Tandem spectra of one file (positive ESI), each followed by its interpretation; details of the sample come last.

{"id": "S1", "selected_ion_mz": 338.3408, "precursor_charge": "1+", "mz_array": [55.0548, 57.0704, 67.0546, 69.0703, 71.0859, 81.0701, 83.0858, 85.1015, 93.0700, 95.0856, 97.0648, 97.1012, 100.0757, 107.0854, 109.1009, 111.0803, 111.1166, 114.0911, 121.1011, 123.1166, 125.1323, 128.1067, 135.1165, 149.1323, 303.3040, 304.0547, 321.3145, 338.3411], "intensity_array": [13, 33, 8, 33, 18, 21, 36, 9, 7, 19, 9, 30, 9, 7, 12, 9, 15, 14, 10, 7, 6, 6, 16, 11, 19, 6, 25, 100], "ann": ["C4H7+", "C4H9+", "C5H7+", "C5H9+", "C5H11+", "C6H9+", "C6H11+", "C6H13+", "C7H9+", "C7H11+", "C6H9O+", "C7H13+", "C5H10NO+", "C8H11+", "C8H13+", "C7H11O+", "C8H15+", "C6H12NO+", "C9H13+", "C9H15+", "C9H17+", "C7H14NO+", "C10H15+", "C11H17+", "C22H39+ (loss of H2O + NH3)", "", "C22H41O+ (loss of NH3)", "precursor"]}
Interpretation: Ion C22H44NO+, likely [M+H]+ of C22H43NO; structure open. (p = 0.94). Eluted at 20.6 min.

{"id": "S2", "selected_ion_mz": 338.3411, "precursor_charge": "1+", "mz_array": [55.0547, 57.0704, 67.0546, 69.0703, 71.0859, 81.0701, 83.0857, 85.1013, 95.0856, 97.0648, 97.1012, 100.0755, 107.0852, 109.1009, 111.0802, 111.1167, 114.0912, 121.1010, 123.1165, 128.1067, 135.1165, 149.1321, 156.1379, 163.1478, 303.3044, 304.0441, 321.3149, 338.3410], "intensity_array": [9, 32, 8, 26, 17, 21, 35, 14, 20, 6, 36, 9, 7, 10, 6, 17, 11, 11, 8, 9, 17, 10, 5, 6, 15, 11, 21, 100], "ann": ["C4H7+", "C4H9+", "C5H7+", "C5H9+", "C5H11+", "C6H9+", "C6H11+", "C6H13+", "C7H11+", "C6H9O+", "C7H13+", "C5H10NO+", "C8H11+", "C8H13+", "C7H11O+", "C8H15+", "C6H12NO+", "C9H13+", "C9H15+", "C7H14NO+", "C10H15+", "C11H17+", "C9H18NO+", "C12H19+", "C22H39+ (loss of H2O + NH3)", "", "C22H41O+ (loss of NH3)", "precursor"]}
Interpretation: Ion C22H44NO+, likely [M+H]+ of C22H43NO; structure open. Class: Fatty Acyls. (p = 0.93). Eluted at 20.6 min.

{"id": "S3", "selected_ion_mz": 338.3411, "precursor_charge": "1+", "mz_array": [55.0548, 57.0704, 67.0546, 69.0703, 71.0860, 81.0701, 83.0857, 85.1013, 86.0602, 95.0855, 97.0647, 97.1012, 100.0756, 107.0853, 109.1010, 111.0801, 111.1167, 114.0911, 121.1010, 123.1165, 128.1067, 135.1165, 149.1323, 163.1477, 303.3044, 304.0451, 321.3152, 338.3409], "intensity_array": [10, 34, 9, 31, 18, 24, 37, 13, 6, 21, 10, 37, 7, 6, 12, 9, 16, 14, 14, 10, 7, 12, 7, 6, 9, 10, 21, 100], "ann": ["C4H7+", "C4H9+", "C5H7+", "C5H9+", "C5H11+", "C6H9+", "C6H11+", "C6H13+", "C4H8NO+", "C7H11+", "C6H9O+", "C7H13+", "C5H10NO+", "C8H11+", "C8H13+", "C7H11O+", "C8H15+", "C6H12NO+", "C9H13+", "C9H15+", "C7H14NO+", "C10H15+", "C11H17+", "C12H19+", "C22H39+ (loss of H2O + NH3)", "", "C22H41O+ (loss of NH3)", "precursor"]}
Interpretation: Tentatively the lipid FA 22:1 amide (C22H43NO, [M+H]+). (p = 0.57). Eluted at 20.7 min.

{"id": "S4", "selected_ion_mz": 338.3409, "precursor_charge": "1+", "mz_array": [55.0549, 57.0705, 67.0547, 69.0703, 71.0859, 81.0702, 83.0858, 85.1014, 85.8883, 93.0701, 95.0855, 97.0650, 97.1012, 100.0757, 107.0854, 109.1011, 111.0803, 111.1166, 114.0912, 121.1010, 123.1164, 128.1066, 135.1166, 303.3039, 304.0377, 304.0583, 321.3139, 338.3411], "intensity_array": [15, 34, 8, 37, 22, 23, 34, 12, 8, 7, 23, 8, 38, 15, 9, 18, 8, 21, 11, 12, 7, 11, 16, 15, 11, 9, 26, 100], "ann": ["C4H7+", "C4H9+", "C5H7+", "C5H9+", "C5H11+", "C6H9+", "C6H11+", "C6H13+", "", "C7H9+", "C7H11+", "C6H9O+", "C7H13+", "C5H10NO+", "C8H11+", "C8H13+", "C7H11O+", "C8H15+", "C6H12NO+", "C9H13+", "C9H15+", "C7H14NO+", "C10H15+", "C22H39+ (loss of H2O + NH3)", "", "", "C22H41O+ (loss of NH3)", "precursor"]}
Interpretation: Ion C22H44NO+, likely [M+H]+ of C22H43NO; structure open. Class: Fatty Acyls. (p = 0.90). Eluted at 20.7 min.

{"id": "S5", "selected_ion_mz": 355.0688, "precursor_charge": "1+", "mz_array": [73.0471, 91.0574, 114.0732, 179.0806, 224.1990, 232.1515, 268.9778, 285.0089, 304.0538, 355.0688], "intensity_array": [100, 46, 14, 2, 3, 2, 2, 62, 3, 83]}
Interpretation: Likely siloxane background ion. (p = 0.95). Eluted at 20.8 min.

{"id": "S6", "selected_ion_mz": 193.0603, "precursor_charge": "1+", "mz_array": [55.9745, 61.0773, 67.0508, 75.9879, 85.8903, 91.0365, 94.1229, 94.1318, 121.0753, 124.0782, 132.0444, 135.0903, 147.0550, 149.0706, 169.0467, 175.0498, 179.0798, 179.0891, 193.0601], "intensity_array": [4, 4, 5, 5, 4, 4, 4, 4, 6, 5, 8, 7, 61, 7, 5, 100, 10, 10, 13], "ann": ["", "", "", "", "", "", "", "", "C7H9N2+ (loss of C2O3)", "", "C8H6NO+ (loss of CH3NO2)", "", "C8H7N2O+ (loss of CH2O2)", "C8H9N2O+ (loss of CO2)", "", "C9H7N2O2+ (loss of H2O)", "", "", "precursor"]}
Interpretation: Ion C9H9N2O3+, likely [M+H]+ of C9H8N2O3; structure open. This scan alone may not settle the call. (p = 0.88). Eluted at 21.5 min.

{"id": "S7", "selected_ion_mz": 531.4066, "precursor_charge": "1+", "mz_array": [57.0704, 64.9555, 68.9281, 71.0859, 73.0288, 75.9931, 85.1014, 85.8844, 85.8873, 97.1011, 105.0003, 111.1165, 116.0717, 119.0850, 124.0942, 124.0998, 135.1011, 155.0898, 179.0544, 179.0633, 179.0726, 223.2663, 273.1873, 304.0388, 345.2094, 350.7821, 523.4998, 531.4081], "intensity_array": [44, 6, 6, 19, 18, 7, 12, 7, 7, 8, 100, 9, 6, 6, 6, 6, 6, 7, 7, 13, 7, 19, 11, 11, 9, 6, 6, 43], "ann": ["C4H9+", "", "", "C5H11+", "C3H5O2+", "", "C6H13+", "", "", "C7H13+", "C3H5O2S+", "C8H15+", "", "C9H11+", "", "", "C6H15O3+", "", "", "", "C7H15O3S+", "", "C15H29O2S+", "", "C18H33O4S+", "", "", "precursor"]}
Interpretation: Ion C30H59O5S+, likely [M+H]+ of C30H58O5S; structure open. (p = 0.81). Eluted at 21.6 min.
Ranked candidates for C30H58O5S [M+H]+: Didodecyl 3,3'-sulphinylbispropionate, CCCCCCCCCCCCOC(=O)CC[S+]([O-])CCC(=O)OCCCCCCCCCCCC, p=0.30; CCCCCCCCCCCCOC(=O)CCSCCC(=O)OCCCCCCC(O)CCCCC, p=0.04; something else, p=0.66

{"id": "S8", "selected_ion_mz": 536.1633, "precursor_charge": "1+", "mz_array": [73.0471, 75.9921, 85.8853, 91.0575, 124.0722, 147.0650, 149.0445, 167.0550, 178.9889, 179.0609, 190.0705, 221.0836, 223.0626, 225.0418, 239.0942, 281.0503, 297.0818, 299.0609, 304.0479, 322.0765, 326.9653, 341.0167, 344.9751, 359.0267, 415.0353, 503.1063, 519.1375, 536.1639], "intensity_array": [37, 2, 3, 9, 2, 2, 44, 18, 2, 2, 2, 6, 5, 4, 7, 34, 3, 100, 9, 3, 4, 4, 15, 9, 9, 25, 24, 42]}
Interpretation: Losses from the precursor: NH3 to 519.1375. Small ions: 149.0445 C5H9O5+. Eluted at 22.0 min.

{"id": "S9", "selected_ion_mz": 197.0802, "precursor_charge": "1+", "mz_array": [85.8854, 85.8884, 85.8913, 135.0941, 151.0751, 154.0621, 169.0855, 169.1621, 179.0499, 179.0584, 182.0570, 197.0803], "intensity_array": [6, 7, 9, 8, 32, 36, 25, 8, 10, 12, 28, 100], "ann": ["", "", "", "", "C9H11O2+ (loss of CH2O2)", "C8H10O3+•", "C9H13O3+ (loss of CO)", "", "", "", "C9H10O4+•", "precursor"]}
Interpretation: Ion formula probably C10H13O4+. This spectrum alone may not be enough to confirm it. (p = 0.84). Eluted at 22.9 min.
Ranked candidates for C10H12O4 [M+H]+: 4,5-dimethoxy-3,6-dimethylcyclohexa-3,5-diene-1,2-dione, COC1=C(C)C(=O)C(=O)C(C)=C1OC, p=0.06; Aurantiogliocladin, COC1=C(OC)C(=O)C(C)=C(C)C1=O, p=0.04; something else, p=0.90

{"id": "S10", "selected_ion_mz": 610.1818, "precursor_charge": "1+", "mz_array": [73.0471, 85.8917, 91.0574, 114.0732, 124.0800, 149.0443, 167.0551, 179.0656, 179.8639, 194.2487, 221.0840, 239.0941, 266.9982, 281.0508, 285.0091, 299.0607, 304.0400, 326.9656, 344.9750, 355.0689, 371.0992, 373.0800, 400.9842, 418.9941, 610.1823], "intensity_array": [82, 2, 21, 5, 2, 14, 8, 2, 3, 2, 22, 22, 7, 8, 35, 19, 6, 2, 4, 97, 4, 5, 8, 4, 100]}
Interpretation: Likely siloxane background ion. (p = 0.95). Eluted at 23.0 min.

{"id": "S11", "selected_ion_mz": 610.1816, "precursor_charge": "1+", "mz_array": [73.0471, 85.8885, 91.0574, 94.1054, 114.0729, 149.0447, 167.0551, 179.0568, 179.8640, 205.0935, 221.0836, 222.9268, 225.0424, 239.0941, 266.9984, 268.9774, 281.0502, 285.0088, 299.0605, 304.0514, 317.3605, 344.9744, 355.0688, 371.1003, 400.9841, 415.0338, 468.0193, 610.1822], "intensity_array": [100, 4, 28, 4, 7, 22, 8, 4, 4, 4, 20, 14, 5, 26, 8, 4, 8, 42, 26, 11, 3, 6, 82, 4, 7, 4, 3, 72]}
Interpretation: Likely siloxane background ion. (p = 0.95). Eluted at 23.0 min.

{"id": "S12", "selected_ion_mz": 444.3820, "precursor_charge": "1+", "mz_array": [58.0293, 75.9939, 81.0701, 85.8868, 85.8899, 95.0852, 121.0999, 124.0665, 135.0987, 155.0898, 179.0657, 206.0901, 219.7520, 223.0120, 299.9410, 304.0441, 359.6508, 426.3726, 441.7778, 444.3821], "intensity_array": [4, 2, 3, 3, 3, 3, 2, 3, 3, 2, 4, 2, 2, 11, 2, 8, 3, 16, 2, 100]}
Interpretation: Ion formula probably C29H50NO2+. This scan alone may not settle the call. Eluted at 23.1 min.

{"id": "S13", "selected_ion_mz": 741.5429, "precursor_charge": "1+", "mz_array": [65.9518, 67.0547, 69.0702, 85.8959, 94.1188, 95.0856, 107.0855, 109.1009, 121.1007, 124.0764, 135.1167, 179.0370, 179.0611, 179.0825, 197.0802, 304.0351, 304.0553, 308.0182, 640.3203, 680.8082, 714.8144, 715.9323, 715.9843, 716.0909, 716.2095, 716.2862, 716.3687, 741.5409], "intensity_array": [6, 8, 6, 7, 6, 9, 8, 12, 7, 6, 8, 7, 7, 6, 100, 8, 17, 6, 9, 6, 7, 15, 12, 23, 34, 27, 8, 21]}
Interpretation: Small ions: 135.1167 C10H15+, 121.1007 C9H13+, 109.1009 C8H13+, 107.0855 C8H11+, 95.0856 C7H11+, 69.0702 C5H9+. Eluted at 23.4 min.

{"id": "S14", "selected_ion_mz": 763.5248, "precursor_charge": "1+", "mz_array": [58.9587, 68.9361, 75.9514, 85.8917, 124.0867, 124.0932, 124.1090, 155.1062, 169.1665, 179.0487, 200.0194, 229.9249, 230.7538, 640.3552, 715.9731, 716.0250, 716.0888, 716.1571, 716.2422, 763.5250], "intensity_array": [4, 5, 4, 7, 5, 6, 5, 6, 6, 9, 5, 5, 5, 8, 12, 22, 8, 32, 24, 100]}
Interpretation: Small ions: 155.1062 C9H15O2+, 124.0867 C6H10N3+. Eluted at 23.4 min.

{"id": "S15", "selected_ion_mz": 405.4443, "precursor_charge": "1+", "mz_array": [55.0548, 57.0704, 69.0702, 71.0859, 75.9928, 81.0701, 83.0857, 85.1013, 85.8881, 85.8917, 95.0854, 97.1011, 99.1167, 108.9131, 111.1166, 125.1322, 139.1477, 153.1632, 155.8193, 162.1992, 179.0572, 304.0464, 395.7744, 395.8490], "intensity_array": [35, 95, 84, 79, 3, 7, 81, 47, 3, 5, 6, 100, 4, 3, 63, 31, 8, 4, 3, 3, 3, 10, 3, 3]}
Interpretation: Small ions: 139.1477 C10H19+, 125.1322 C9H17+, 111.1166 C8H15+, 97.1011 C7H13+, 95.0854 C7H11+, 85.1013 C6H13+, 83.0857 C6H11+, 81.0701 C6H9+, 71.0859 C5H11+. Eluted at 24.2 min.

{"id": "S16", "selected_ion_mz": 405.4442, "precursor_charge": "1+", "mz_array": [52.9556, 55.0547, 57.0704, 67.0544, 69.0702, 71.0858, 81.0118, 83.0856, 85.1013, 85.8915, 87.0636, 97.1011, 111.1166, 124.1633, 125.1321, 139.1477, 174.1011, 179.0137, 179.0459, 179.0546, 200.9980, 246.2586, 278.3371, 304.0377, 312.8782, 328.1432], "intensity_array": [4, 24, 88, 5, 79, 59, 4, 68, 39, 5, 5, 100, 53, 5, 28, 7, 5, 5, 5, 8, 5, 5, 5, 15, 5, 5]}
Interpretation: Small ions: 139.1477 C10H19+, 125.1321 C9H17+, 111.1166 C8H15+, 97.1011 C7H13+, 85.1013 C6H13+, 83.0856 C6H11+, 71.0858 C5H11+, 69.0702 C5H9+. Eluted at 24.2 min.

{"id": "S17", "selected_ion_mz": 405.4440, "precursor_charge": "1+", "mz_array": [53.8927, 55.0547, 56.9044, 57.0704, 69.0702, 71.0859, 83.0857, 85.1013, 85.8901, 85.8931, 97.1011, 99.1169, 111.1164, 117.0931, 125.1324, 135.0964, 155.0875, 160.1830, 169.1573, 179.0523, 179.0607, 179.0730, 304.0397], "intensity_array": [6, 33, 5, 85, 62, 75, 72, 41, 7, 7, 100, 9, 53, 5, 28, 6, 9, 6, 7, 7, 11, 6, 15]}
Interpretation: Small ions: 125.1324 C9H17+, 111.1164 C8H15+, 99.1169 C7H15+, 97.1011 C7H13+, 85.1013 C6H13+, 83.0857 C6H11+, 71.0859 C5H11+, 69.0702 C5H9+. Eluted at 25.5 min.

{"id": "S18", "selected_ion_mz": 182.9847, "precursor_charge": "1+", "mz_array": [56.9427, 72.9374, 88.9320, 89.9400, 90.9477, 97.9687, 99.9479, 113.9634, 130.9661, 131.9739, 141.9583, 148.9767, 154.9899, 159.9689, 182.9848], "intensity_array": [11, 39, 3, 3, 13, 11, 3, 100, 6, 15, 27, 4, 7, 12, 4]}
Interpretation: Likely inorganic or metal-containing ion. (p = 0.80). Eluted at 26.1 min.

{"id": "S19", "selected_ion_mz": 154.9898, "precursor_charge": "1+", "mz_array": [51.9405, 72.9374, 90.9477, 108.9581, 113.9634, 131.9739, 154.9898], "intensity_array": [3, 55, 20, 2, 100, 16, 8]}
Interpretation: Likely inorganic or metal-containing ion. (p = 0.80). Eluted at 26.1 min.

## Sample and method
Method: positive ionization, MS/MS, C18 HPLC-HRMS
Run type: pooled QC
Data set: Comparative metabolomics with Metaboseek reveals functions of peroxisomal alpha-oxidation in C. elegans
Tags: metabolomics, C. elegans, alpha-oxidation, beta-oxidation, peroxisome, comparative
Repository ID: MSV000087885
